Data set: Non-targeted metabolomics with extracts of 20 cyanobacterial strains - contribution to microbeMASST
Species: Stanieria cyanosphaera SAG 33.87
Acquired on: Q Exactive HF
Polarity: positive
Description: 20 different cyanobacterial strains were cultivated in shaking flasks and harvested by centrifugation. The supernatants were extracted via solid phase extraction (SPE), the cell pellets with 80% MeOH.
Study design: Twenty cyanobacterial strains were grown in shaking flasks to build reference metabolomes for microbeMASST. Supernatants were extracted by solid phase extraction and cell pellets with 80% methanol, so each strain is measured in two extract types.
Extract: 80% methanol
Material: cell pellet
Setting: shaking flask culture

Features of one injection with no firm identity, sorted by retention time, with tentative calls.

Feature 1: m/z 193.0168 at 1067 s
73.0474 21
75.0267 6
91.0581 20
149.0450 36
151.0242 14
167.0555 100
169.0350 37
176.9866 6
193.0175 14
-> Likely siloxane background ion.

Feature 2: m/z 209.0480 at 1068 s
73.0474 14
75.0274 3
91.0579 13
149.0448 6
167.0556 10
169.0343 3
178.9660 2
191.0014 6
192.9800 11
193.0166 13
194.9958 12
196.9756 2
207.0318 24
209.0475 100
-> Likely siloxane background ion.

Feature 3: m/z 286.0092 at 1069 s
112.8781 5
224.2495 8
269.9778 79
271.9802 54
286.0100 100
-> Likely inorganic or metal-containing ion. This scan alone may not settle the call.
